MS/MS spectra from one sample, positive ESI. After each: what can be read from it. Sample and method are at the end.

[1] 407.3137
{"ions": {"57.070": [42, "C4H9+"], "69.070": 38, "71.086": [55, "C5H11+"], "73.029": 34, "81.070": 26, "85.101": 35, "89.060": 980, "90.977": 67, "91.890": 33, "95.086": 33, "97.894": 21, "106.986": 27, "107.070": [76, "C4H11O3+"], "109.101": [40, "C8H13+"], "123.117": [49, "C9H15+"], "126.938": 28, "133.086": 485, "135.004": 27, "137.133": 31, "149.024": 36, "151.097": [77, "C6H15O4+"], "177.112": 133, "184.889": 29, "195.123": 999, "196.127": 48, "291.230": [109, "C17H32NaO2+ (C6H12O2 lost)"], "292.233": 41, "301.997": 26, "302.155": 28, "407.313": [88, "C23H44NaO4+ (precursor)"]}}
Call: C23H44NaO4+; most likely C23H44O4 as [M+Na]+. No structure assigned. A better scan would help confirm this. (p = 0.71). Retention time: 6.6 min.

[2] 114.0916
{"ions": {"54.034": [25, "C3H4N+ (C3H8O lost)"], "55.055": [69, "C4H7+ (C2H5NO lost)"], "55.064": 13, "56.050": [45, "C3H6N+ (C3H6O lost)"], "58.066": [46, "C3H8N+ (C3H4O lost)"], "59.037": 22, "59.061": 24, "67.052": 14, "68.050": [24, "C4H6N+ (C2H6O lost)"], "69.045": 31, "69.070": [35, "C5H9+ (CH3NO lost)"], "70.065": [183, "C4H8N+ (C2H4O lost)"], "72.081": [378, "C4H10N+ (C2H2O lost)"], "73.076": 182, "74.060": [20, "C3H8NO+ (C3H4 lost)"], "74.097": 80, "79.054": [59, "C6H7+ (H2O + NH3 lost)"], "83.048": [16, "C5H7O+ (CH5N lost)"], "83.060": 112, "86.084": 15, "86.097": 15, "87.987": 18, "90.001": 29, "91.000": 35, "91.890": 21, "95.060": 25, "96.081": [180, "C6H10N+ (H2O lost)"], "97.065": [50, "C6H9O+ (NH3 lost)"], "97.084": 19, "98.096": 32, "114.092": [999, "C6H12NO+ (precursor)"]}}
Call: C6H12NO+; most likely C6H11NO as [M+H]+. No structure assigned. (p = 0.75). Retention time: 6.6 min.

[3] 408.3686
{"ions": {"57.070": 27, "69.070": 10, "71.086": 34, "73.029": 13, "85.101": 18, "89.060": 984, "90.063": 34, "91.889": 23, "95.086": 27, "107.070": [89, "C4H11O3+"], "109.101": 24, "123.117": 19, "133.086": 480, "134.090": 32, "151.097": [89, "C6H15O4+"], "177.112": 86, "195.123": [999, "C8H19O5+"], "196.126": 94}}
Call: [M+NH4]+ of C22H46O5; a weak lead is 2-[2-[2-(2-tetradecoxyethoxy)ethoxy]ethoxy]ethanol, CCCCCCCCCCCCCCOCCOCCOCCOCCO or something close to it. Likely class: Organooxygen compounds. (p = 0.64). Retention time: 6.6 min.
Chance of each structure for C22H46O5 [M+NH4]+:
  2-[2-[2-(2-tetradecoxyethoxy)ethoxy]ethoxy]ethanol, CCCCCCCCCCCCCCOCCOCCOCCOCCO, p=64%
  not listed, p=36%

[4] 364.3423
{"ions": {"57.070": 27, "71.086": 29, "73.029": 32, "80.948": 17, "82.945": 12, "83.086": 13, "85.101": 14, "89.060": 788, "90.063": 41, "90.977": 69, "91.888": 18, "95.086": 21, "107.070": 39, "109.101": 27, "111.877": 11, "133.086": 116, "151.097": [999, "C6H15O4+"], "152.100": 76, "158.964": 15, "184.889": 22, "197.090": 10}}
Call: [M+NH4]+ of C20H42O4; a weak lead is 2-[2-(2-tetradecoxyethoxy)ethoxy]ethanol, CCCCCCCCCCCCCCOCCOCCOCCO or something close to it. Likely class: Organooxygen compounds. (p = 0.52). Retention time: 6.6 min.
Chance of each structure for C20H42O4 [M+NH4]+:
  2-[2-(2-tetradecoxyethoxy)ethoxy]ethanol, CCCCCCCCCCCCCCOCCOCCOCCO, p=52%
  2-[2-(2-tetradecan-2-yloxyethoxy)ethoxy]ethanol, CCCCCCCCCCCCC(C)OCCOCCOCCO, p=5%
  not listed, p=43%

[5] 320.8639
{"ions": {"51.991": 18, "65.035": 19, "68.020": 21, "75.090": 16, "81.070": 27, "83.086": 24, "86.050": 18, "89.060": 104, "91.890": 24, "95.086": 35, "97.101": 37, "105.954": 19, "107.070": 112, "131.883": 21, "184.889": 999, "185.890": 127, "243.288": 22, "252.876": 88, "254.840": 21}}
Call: Likely inorganic or metal-containing ion. (p = 0.80). Retention time: 6.6 min.

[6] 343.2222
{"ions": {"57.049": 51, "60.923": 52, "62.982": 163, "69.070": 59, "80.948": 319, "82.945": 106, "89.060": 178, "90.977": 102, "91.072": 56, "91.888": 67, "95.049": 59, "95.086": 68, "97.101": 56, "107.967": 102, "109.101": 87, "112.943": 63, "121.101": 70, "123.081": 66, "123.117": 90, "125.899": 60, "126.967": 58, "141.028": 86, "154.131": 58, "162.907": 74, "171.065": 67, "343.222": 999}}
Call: Small ions: 123.117 C9H15+, 109.101 C8H13+, 97.101 C7H13+, 95.086 C7H11+, 89.060 C4H9O2+, 69.070 C5H9+. Commonly read as 89.060 (polyethylene glycol unit), though other structures fit. Retention time: 6.7 min.

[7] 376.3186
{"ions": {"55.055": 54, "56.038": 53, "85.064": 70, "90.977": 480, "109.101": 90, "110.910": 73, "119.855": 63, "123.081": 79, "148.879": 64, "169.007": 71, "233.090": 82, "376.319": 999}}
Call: Ion formula probably C22H43NNaO2+. This ion alone may not settle the call. Retention time: 6.7 min.

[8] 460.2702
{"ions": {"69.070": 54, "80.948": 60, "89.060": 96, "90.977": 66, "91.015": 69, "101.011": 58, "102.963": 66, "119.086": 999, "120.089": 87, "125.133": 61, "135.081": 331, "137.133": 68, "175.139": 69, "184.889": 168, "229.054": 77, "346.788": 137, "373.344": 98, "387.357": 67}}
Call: Small ions: 137.133 C10H17+, 135.081 C9H11O+, 125.133 C9H17+, 119.086 C9H11+, 89.060 C4H9O2+, 69.070 C5H9+. Retention time: 6.7 min.

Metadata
Species: Mus musculus
Acquired on: Q Exactive
Study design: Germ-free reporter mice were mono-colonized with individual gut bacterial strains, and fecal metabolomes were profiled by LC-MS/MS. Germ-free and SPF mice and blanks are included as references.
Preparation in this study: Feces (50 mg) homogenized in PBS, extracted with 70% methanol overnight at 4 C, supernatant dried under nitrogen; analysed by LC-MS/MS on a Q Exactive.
Sample: material: feces; treatment: mono-colonized with Lactobacillus reuteri
Project: Mono-Colonized GF Reporter Mice
Keywords: Germ-free, Mouse
